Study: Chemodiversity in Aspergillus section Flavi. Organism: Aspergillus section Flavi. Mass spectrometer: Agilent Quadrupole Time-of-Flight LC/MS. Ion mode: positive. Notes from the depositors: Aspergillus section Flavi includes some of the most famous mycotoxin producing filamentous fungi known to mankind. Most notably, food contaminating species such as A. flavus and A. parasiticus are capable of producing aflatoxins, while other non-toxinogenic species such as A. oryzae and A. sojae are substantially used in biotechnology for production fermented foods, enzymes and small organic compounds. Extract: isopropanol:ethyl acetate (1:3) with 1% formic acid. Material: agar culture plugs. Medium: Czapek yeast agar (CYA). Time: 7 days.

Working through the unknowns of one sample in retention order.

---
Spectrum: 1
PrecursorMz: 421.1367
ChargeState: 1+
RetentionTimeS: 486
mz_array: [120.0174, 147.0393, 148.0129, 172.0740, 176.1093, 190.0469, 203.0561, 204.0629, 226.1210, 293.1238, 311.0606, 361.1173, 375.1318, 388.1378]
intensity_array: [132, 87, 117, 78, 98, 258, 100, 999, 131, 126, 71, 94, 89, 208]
Ion C21H22N2NaO6+, likely [M+Na]+ of C21H22N2O6; structure open. This scan alone may not settle the call.
Peak assignments: 147.0393 C4H7N2O4+; 148.0129 C6H5NaO3+•; 172.0740 C9H11NNaO+; 190.0469 C8H9NNaO3+; 204.0629 C9H11NNaO3+; 226.1210 C13H17NNaO+ (loss of C8H5NO5); 361.1173 C21H17N2O4+ (loss of H5NaO2); 375.1318 C20H20N2NaO4+ (loss of CH2O2)

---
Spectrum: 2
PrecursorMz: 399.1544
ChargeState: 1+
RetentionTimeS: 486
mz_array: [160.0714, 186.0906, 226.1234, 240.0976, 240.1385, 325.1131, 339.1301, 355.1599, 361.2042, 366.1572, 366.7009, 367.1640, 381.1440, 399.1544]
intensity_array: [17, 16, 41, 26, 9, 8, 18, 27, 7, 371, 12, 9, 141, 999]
Composition C21H23N2O6+; not identified further. This scan alone may not settle the call.

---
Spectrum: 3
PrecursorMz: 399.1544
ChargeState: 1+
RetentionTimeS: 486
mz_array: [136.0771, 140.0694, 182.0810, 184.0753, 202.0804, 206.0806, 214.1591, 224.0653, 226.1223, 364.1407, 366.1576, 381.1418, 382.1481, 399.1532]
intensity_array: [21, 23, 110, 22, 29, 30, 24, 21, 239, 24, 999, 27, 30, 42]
Tentative composition C21H23N2O6+. This scan alone may not settle the call.

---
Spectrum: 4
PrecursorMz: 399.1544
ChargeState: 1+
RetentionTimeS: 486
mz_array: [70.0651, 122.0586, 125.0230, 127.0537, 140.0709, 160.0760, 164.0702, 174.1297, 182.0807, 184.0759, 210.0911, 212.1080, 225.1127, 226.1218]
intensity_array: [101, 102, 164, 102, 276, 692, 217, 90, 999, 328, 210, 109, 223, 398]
Ranked ion formulas (unconfirmed): C21H23N2O6+, score 0.64. The first would be C21H22N2O6 as [M+H]+. Under C21H23N2O6+: fragment formulas: 226.1218 C15H16NO+, 225.1127 C12H17O4+, 210.0911 C14H12NO+, 184.0759 C12H10NO+, 182.0807 C9H12NO3+, 164.0702 C9H10NO2+, 160.0760 C10H10NO+, 140.0709 C7H10NO2+, 127.0537 C10H7+, 125.0230 C6H5O3+, 70.0651 C4H8N+. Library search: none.

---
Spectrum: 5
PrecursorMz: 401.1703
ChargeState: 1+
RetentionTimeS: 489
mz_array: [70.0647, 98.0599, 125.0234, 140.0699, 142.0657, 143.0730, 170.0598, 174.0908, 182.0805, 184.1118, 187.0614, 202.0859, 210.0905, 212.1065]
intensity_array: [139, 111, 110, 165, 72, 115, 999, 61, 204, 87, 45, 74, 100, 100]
Ion C21H25N2O6+, likely [M+H]+ of C21H24N2O6; structure open. This scan alone may not settle the call.
Peak assignments: 70.0647 C4H8N+; 98.0599 C5H8NO+; 125.0234 C6H5O3+; 140.0699 C7H10NO2+; 142.0657 C10H8N+; 143.0730 C10H9N+•; 170.0598 C11H8NO+; 174.0908 C11H12NO+; 182.0805 C9H12NO3+; 184.1118 C13H14N+; 202.0859 C12H12NO2+ (loss of C9H13NO4); 210.0905 C14H12NO+ (loss of C7H13NO5); 212.1065 C14H14NO+ (loss of C7H11NO5)

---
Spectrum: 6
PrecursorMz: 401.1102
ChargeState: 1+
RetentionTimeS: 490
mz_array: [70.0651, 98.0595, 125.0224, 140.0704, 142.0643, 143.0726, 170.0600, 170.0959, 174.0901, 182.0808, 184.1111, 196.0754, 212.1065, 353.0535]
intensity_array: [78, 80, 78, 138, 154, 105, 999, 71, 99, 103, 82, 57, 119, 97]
Ranked ion formulas (unconfirmed): C16H22N2O8P+, score 0.77; C18H17N4O7+, score 0.10. The first would be C16H21N2O8P as [M+H]+. Under C16H22N2O8P+: fragments: 353.0535 C14H14N2O7P+, 212.1065 C14H14NO+, 196.0754 C13H10NO+, 184.1111 C13H14N+, 182.0808 C9H12NO3+, 174.0901 C11H12NO+, 170.0959 C12H12N+, 170.0600 C11H8NO+, 142.0643 C10H8N+, 140.0704 C7H10NO2+, 125.0224 C6H5O3+, 98.0595 C5H8NO+, 70.0651 C4H8N+. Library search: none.

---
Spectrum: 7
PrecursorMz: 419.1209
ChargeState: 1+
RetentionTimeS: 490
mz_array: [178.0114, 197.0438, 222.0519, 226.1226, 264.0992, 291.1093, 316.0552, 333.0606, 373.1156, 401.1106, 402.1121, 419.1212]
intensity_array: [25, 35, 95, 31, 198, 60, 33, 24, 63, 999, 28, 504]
Ion C21H20N2NaO6+, likely [M+Na]+ of C21H20N2O6; structure open. Another ion of the same compound would help confirm this.
Peak assignments: 222.0519 C12H9NNaO2+ (loss of C9H11NO4); 264.0992 C15H15NNaO2+ (loss of C6H5NO4); 291.1093 C16H16N2NaO2+ (loss of C5H4O4); 373.1156 C20H18N2NaO4+ (loss of CH2O2); 401.1106 C21H18N2NaO5+ (loss of H2O); 419.1212 C21H20N2NaO6+ precursor

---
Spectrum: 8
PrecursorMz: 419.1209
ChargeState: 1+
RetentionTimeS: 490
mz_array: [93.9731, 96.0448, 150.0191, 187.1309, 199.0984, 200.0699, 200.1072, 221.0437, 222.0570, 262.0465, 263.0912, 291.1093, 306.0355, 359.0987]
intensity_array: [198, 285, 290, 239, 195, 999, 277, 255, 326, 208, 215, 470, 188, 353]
Ion C21H20N2NaO6+, likely [M+Na]+ of C21H20N2O6; structure open. Another ion of the same compound would help confirm this.
Peak assignments: 96.0448 C5H6NO+; 150.0191 C7H4NO3+; 199.0984 C13H13NO+•; 200.0699 C12H10NO2+; 200.1072 C13H14NO+; 221.0437 C11H9O5+ (loss of C10H11N2NaO); 262.0465 C14H9NNaO3+ (loss of C7H11NO3); 263.0912 C14H15O5+ (loss of C7H5N2NaO); 291.1093 C16H16N2NaO2+ (loss of C5H4O4); 306.0355 C15H9NNaO5+ (loss of C6H11NO); 359.0987 C19H16N2NaO4+ (loss of C2H4O2)

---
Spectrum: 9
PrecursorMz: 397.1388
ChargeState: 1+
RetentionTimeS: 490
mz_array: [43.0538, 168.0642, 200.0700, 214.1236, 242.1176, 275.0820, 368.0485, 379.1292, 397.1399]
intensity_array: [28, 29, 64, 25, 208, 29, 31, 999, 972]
Tentative composition C21H21N2O6+.
Peak assignments: 200.0700 C12H10NO2+ (loss of C9H11NO4); 242.1176 C15H16NO2+ (loss of C6H5NO4); 379.1292 C21H19N2O5+ (loss of H2O); 397.1399 C21H21N2O6+ precursor

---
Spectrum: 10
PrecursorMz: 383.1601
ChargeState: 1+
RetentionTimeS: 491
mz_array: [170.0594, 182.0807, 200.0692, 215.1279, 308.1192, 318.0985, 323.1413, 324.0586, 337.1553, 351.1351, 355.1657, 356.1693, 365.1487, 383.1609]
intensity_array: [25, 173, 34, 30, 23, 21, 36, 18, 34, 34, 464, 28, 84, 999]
Ion C21H23N2O5+, likely [M+H]+ of C21H22N2O5; structure open. This scan alone may not settle the call.
Possible structures for C21H22N2O5 [M+H]+ (probability): 0.29 3-hydroxysperadine A, CC(O)=C1C(=O)C2C3C(Cc4cccc5c4C3(O)C(=O)N5C)C(C)(C)N2C1=O; 0.71 not listed
Peak assignments: 170.0594 C11H8NO+; 182.0807 C9H12NO3+; 337.1553 C20H21N2O3+ (loss of CH2O2); 351.1351 C20H19N2O4+ (loss of CH4O); 355.1657 C20H23N2O4+ (loss of CO); 365.1487 C21H21N2O4+ (loss of H2O); 383.1609 C21H23N2O5+ precursor

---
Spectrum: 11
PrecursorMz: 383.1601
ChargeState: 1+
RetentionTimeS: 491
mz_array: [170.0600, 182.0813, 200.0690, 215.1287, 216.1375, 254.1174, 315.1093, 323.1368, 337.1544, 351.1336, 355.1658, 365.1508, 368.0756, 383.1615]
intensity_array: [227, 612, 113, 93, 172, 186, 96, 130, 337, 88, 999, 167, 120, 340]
Ion C21H23N2O5+, likely [M+H]+ of C21H22N2O5; structure open.
Peak assignments: 170.0600 C11H8NO+; 182.0813 C9H12NO3+; 216.1375 C14H18NO+ (loss of C7H5NO4); 254.1174 C16H16NO2+ (loss of C5H7NO3); 337.1544 C20H21N2O3+ (loss of CH2O2); 351.1336 C20H19N2O4+ (loss of CH4O); 355.1658 C20H23N2O4+ (loss of CO); 365.1508 C21H21N2O4+ (loss of H2O); 383.1615 C21H23N2O5+ precursor

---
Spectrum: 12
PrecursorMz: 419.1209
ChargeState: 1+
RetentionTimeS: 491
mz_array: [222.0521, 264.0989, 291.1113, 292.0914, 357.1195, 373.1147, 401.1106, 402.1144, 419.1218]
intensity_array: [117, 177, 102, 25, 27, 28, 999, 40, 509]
Ion C21H20N2NaO6+, likely [M+Na]+ of C21H20N2O6; structure open. Another ion of the same compound would help confirm this.
Peak assignments: 222.0521 C12H9NNaO2+ (loss of C9H11NO4); 264.0989 C15H15NNaO2+ (loss of C6H5NO4); 401.1106 C21H18N2NaO5+ (loss of H2O); 419.1218 C21H20N2NaO6+ precursor

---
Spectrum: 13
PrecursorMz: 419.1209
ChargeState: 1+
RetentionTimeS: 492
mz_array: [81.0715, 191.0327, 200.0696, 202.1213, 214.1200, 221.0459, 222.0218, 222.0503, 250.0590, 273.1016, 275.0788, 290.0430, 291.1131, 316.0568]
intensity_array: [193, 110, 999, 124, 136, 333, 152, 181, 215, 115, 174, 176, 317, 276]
Ion C21H20N2NaO6+, likely [M+Na]+ of C21H20N2O6; structure open. Another ion of the same compound would help confirm this.
Peak assignments: 191.0327 C10H7O4+; 200.0696 C12H10NO2+; 222.0503 C9H11NaO5+•; 273.1016 C18H13N2O+ (loss of C3H7NaO5); 275.0788 C15H12N2NaO2+ (loss of C6H8O4); 290.0430 C15H9NNaO4+ (loss of C6H11NO2); 291.1131 C18H15N2O2+ (loss of C3H5NaO4); 316.0568 C17H11NNaO4+ (loss of C4H9NO2)

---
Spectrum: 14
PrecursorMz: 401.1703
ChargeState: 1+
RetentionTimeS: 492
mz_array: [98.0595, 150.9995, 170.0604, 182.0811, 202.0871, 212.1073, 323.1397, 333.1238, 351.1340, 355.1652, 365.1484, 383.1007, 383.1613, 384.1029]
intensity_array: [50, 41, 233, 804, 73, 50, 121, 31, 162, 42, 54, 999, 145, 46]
Ion C21H25N2O6+, likely [M+H]+ of C21H24N2O6; structure open.
Peak assignments: 98.0595 C5H8NO+; 170.0604 C11H8NO+; 182.0811 C9H12NO3+; 212.1073 C14H14NO+ (loss of C7H11NO5); 323.1397 C19H19N2O3+ (loss of C2H6O3); 351.1340 C20H19N2O4+ (loss of CH6O2); 355.1652 C20H23N2O4+ (loss of CH2O2); 365.1484 C21H21N2O4+ (loss of 2 H2O); 383.1613 C21H23N2O5+ (loss of H2O)

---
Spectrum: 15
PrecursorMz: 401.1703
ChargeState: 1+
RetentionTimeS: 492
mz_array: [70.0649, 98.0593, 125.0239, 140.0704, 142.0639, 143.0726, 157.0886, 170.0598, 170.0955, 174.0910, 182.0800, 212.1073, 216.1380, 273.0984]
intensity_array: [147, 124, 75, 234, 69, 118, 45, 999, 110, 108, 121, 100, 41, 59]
Ion C21H25N2O6+, likely [M+H]+ of C21H24N2O6; structure open. This scan alone may not settle the call.
Peak assignments: 70.0649 C4H8N+; 98.0593 C5H8NO+; 125.0239 C6H5O3+; 140.0704 C7H10NO2+; 142.0639 C10H8N+; 143.0726 C10H9N+•; 170.0598 C11H8NO+; 170.0955 C12H12N+; 174.0910 C11H12NO+; 182.0800 C9H12NO3+; 212.1073 C14H14NO+ (loss of C7H11NO5); 216.1380 C14H18NO+ (loss of C7H7NO5)

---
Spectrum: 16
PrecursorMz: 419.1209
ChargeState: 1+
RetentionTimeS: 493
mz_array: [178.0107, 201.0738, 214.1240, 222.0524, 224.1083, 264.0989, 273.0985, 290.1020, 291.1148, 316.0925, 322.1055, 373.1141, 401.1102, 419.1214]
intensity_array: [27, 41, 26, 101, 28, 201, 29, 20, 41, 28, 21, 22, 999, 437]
Ion C21H20N2NaO6+, likely [M+Na]+ of C21H20N2O6; structure open. Another ion of the same compound would help confirm this.
Peak assignments: 222.0524 C12H9NNaO2+ (loss of C9H11NO4); 264.0989 C15H15NNaO2+ (loss of C6H5NO4); 401.1102 C21H18N2NaO5+ (loss of H2O); 419.1214 C21H20N2NaO6+ precursor

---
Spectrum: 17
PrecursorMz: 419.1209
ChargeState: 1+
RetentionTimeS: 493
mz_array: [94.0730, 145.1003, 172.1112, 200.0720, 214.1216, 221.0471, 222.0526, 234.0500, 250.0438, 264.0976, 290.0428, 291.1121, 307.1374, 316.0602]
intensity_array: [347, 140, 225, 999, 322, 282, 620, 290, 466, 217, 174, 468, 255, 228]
Ion C21H20N2NaO6+, likely [M+Na]+ of C21H20N2O6; structure open. Another ion of the same compound would help confirm this.
Peak assignments: 145.1003 C11H13+; 172.1112 C12H14N+; 214.1216 C14H16NO+; 222.0526 C12H9NNaO2+ (loss of C9H11NO4); 234.0500 C10H11NaO5+•; 250.0438 C10H11NaO6+•; 290.0428 C15H9NNaO4+ (loss of C6H11NO2); 291.1121 C18H15N2O2+ (loss of C3H5NaO4); 316.0602 C19H10NO4+ (loss of C2H10NNaO2)

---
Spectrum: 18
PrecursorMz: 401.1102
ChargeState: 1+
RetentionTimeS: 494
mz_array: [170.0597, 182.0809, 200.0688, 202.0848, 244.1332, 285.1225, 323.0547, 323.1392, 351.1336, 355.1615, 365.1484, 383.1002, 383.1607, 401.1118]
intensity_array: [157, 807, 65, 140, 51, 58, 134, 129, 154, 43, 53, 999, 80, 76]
Precursor loses H2O to 383.1002. Ranked ion formulas (unconfirmed): C21H18N2NaO5+, score 0.70; C17H22ClN2O7+, score 0.09. The first would be C21H18N2O5 as [M+Na]+. Under C21H18N2NaO5+: fragments: 383.1002 C21H16N2NaO4+, 200.0688 C10H11NNaO2+, 182.0809 C9H12NO3+, 170.0597 C11H8NO+. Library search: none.

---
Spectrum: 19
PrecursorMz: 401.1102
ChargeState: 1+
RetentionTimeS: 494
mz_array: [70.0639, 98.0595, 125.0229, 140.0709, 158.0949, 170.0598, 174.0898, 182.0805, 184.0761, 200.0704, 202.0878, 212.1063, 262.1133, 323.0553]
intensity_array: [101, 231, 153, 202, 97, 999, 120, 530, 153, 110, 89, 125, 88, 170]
Fragments with one fitting formula: 140.0709 C7H10NO2+. No formula scored well. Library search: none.

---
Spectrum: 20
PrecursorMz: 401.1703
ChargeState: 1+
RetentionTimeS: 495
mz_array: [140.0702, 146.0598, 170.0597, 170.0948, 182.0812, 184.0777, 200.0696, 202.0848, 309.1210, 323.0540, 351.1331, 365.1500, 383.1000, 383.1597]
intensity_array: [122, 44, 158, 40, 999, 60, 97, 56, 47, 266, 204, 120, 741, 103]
Ion C21H25N2O6+, likely [M+H]+ of C21H24N2O6; structure open.
Peak assignments: 140.0702 C7H10NO2+; 146.0598 C9H8NO+; 170.0597 C11H8NO+; 182.0812 C9H12NO3+; 200.0696 C12H10NO2+; 351.1331 C20H19N2O4+ (loss of CH6O2); 365.1500 C21H21N2O4+ (loss of 2 H2O); 383.1597 C21H23N2O5+ (loss of H2O)

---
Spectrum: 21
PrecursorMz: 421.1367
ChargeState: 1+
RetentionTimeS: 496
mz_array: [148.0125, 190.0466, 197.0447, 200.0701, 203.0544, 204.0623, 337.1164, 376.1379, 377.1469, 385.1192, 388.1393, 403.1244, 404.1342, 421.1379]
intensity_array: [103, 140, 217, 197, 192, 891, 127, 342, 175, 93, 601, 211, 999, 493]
Ion C21H22N2NaO6+, likely [M+Na]+ of C21H22N2O6; structure open. This scan alone may not settle the call.
Possible structures for C21H22N2O6 [M+Na]+ (probability): 0.11 COc1ccc2c(c1)N(O)C(=O)C21CC2N=C(C(C)=CC(=O)O)C3CC1OCC23 (in silico); 0.07 COc1cc(OC)c2c(c1)C13CC4C(COC1=N2)C1CC3[N+]4([O-])CC1=CC(=O)O (in silico); 0.82 not listed
Peak assignments: 148.0125 C6H5NaO3+•; 190.0466 C8H9NNaO3+; 197.0447 C9H9O5+; 200.0701 C12H10NO2+; 203.0544 C8H11O6+; 204.0623 C9H11NNaO3+; 376.1379 C20H21N2NaO4+•; 377.1469 C20H22N2NaO4+ (loss of CO2); 403.1244 C21H20N2NaO5+ (loss of H2O); 404.1342 C21H21N2NaO5+•; 421.1379 C21H22N2NaO6+ precursor

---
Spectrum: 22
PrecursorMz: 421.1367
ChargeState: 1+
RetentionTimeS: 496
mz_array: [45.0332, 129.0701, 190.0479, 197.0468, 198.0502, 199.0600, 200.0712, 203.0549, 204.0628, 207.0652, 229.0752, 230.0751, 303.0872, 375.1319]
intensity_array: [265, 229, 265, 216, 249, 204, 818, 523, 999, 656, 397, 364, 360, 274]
Ion C21H22N2NaO6+, likely [M+Na]+ of C21H22N2O6; structure open. This scan alone may not settle the call.
Possible structures for C21H22N2O6 [M+Na]+ (probability): 0.11 COc1ccc2c(c1)N(O)C(=O)C21CC2N=C(C(C)=CC(=O)O)C3CC1OCC23 (in silico); 0.07 COc1cc(OC)c2c(c1)C13CC4C(COC1=N2)C1CC3[N+]4([O-])CC1=CC(=O)O (in silico); 0.82 not listed
Peak assignments: 45.0332 C2H5O+; 129.0701 C10H9+; 190.0479 C8H9NNaO3+; 197.0468 C12H7NO2+•; 199.0600 C9H11O5+; 200.0712 C12H10NO2+; 203.0549 C8H11O6+; 204.0628 C9H11NNaO3+; 207.0652 C11H11O4+; 229.0752 C16H9N2+ (loss of C5H13NaO6); 303.0872 C16H15O6+ (loss of C5H7N2Na); 375.1319 C20H20N2NaO4+ (loss of CH2O2)

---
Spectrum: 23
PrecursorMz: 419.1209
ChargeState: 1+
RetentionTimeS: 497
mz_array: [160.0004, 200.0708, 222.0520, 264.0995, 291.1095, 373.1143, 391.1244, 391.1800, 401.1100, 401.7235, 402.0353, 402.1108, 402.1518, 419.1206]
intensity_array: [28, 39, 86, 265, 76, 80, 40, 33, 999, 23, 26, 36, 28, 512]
Precursor loses H2O to 401.1100. Ranked ion formulas (unconfirmed): C18H24KN2O7+, score 0.41; C21H20N2NaO6+, score 0.21; C18H19N4O8+, score 0.14. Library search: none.

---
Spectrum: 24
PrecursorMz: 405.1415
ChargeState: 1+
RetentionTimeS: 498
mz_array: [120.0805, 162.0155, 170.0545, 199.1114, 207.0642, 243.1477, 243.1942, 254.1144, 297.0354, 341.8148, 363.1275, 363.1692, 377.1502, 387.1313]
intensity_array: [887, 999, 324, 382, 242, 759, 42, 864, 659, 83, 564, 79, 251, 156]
Ion C21H22N2NaO5+, likely [M+Na]+ of C21H22N2O5; structure open. Another ion of the same compound would help confirm this.
Peak assignments: 120.0805 C8H10N+; 162.0155 C6H5NNaO3+; 199.1114 C14H15O+; 207.0642 C11H11O4+ (loss of C10H11N2NaO); 243.1477 C15H19N2O+ (loss of C6H3NaO4); 254.1144 C14H17NNaO2+ (loss of C7H5NO3); 387.1313 C21H20N2NaO4+ (loss of H2O)

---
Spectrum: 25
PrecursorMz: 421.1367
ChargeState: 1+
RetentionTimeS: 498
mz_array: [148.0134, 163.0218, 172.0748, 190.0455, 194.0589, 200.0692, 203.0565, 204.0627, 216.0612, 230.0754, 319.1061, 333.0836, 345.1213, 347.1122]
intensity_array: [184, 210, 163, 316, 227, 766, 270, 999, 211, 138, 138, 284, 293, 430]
Ion C21H22N2NaO6+, likely [M+Na]+ of C21H22N2O6; structure open. This scan alone may not settle the call.
Possible structures for C21H22N2O6 [M+Na]+ (probability): 0.11 COc1ccc2c(c1)N(O)C(=O)C21CC2N=C(C(C)=CC(=O)O)C3CC1OCC23 (in silico); 0.07 COc1cc(OC)c2c(c1)C13CC4C(COC1=N2)C1CC3[N+]4([O-])CC1=CC(=O)O (in silico); 0.82 not listed
Peak assignments: 148.0134 C6H5NaO3+•; 163.0218 C3H8NaO6+; 172.0748 C11H10NO+; 194.0589 C13H8NO+; 203.0565 C11H9NO3+•; 204.0627 C9H11NNaO3+; 333.0836 C17H14N2NaO4+ (loss of C4H8O2); 347.1122 C19H18NNaO4+•

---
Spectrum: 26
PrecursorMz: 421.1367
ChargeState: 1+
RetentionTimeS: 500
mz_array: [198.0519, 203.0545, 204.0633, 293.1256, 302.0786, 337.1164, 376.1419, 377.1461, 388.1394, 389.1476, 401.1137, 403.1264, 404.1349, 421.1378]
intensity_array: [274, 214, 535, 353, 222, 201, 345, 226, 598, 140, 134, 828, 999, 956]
Ion C21H22N2NaO6+, likely [M+Na]+ of C21H22N2O6; structure open. This scan alone may not settle the call.
Possible structures for C21H22N2O6 [M+Na]+ (probability): 0.11 COc1ccc2c(c1)N(O)C(=O)C21CC2N=C(C(C)=CC(=O)O)C3CC1OCC23 (in silico); 0.07 COc1cc(OC)c2c(c1)C13CC4C(COC1=N2)C1CC3[N+]4([O-])CC1=CC(=O)O (in silico); 0.82 not listed
Peak assignments: 198.0519 C10H9NNaO2+; 203.0545 C8H11O6+; 204.0633 C9H11NNaO3+; 293.1256 C16H18N2NaO2+ (loss of C5H4O4); 302.0786 C17H13NNaO3+ (loss of C4H9NO3); 377.1461 C20H22N2NaO4+ (loss of CO2); 403.1264 C21H20N2NaO5+ (loss of H2O); 404.1349 C21H21N2NaO5+•; 421.1378 C21H22N2NaO6+ precursor

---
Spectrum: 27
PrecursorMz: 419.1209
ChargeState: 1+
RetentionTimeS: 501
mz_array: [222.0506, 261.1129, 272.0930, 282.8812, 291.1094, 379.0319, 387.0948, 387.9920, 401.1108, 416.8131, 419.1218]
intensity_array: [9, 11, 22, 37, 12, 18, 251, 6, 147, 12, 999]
Tentative composition C21H20N2NaO6+. Possibly formed in the source.
Peak assignments: 261.1129 C15H17O4+ (loss of C6H3N2NaO2); 291.1094 C16H16N2NaO2+ (loss of C5H4O4); 387.0948 C20H16N2NaO5+ (loss of CH4O); 401.1108 C21H18N2NaO5+ (loss of H2O); 419.1218 C21H20N2NaO6+ precursor

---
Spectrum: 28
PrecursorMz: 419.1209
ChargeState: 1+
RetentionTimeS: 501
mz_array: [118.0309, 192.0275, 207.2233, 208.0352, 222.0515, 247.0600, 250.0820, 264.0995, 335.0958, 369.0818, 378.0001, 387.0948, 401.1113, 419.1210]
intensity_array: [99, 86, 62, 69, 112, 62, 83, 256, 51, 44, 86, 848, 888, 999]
Tentative composition C21H20N2NaO6+.
Peak assignments: 222.0515 C12H9NNaO2+ (loss of C9H11NO4); 247.0600 C13H11O5+ (loss of C8H9N2NaO); 264.0995 C15H15NNaO2+ (loss of C6H5NO4); 387.0948 C20H16N2NaO5+ (loss of CH4O); 401.1113 C21H18N2NaO5+ (loss of H2O); 419.1210 C21H20N2NaO6+ precursor

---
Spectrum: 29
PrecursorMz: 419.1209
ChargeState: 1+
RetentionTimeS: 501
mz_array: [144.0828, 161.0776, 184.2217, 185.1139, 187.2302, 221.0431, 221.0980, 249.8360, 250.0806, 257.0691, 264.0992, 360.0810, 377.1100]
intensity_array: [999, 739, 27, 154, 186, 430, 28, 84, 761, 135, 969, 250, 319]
Tentative composition C21H20N2NaO6+. Possibly formed in the source.
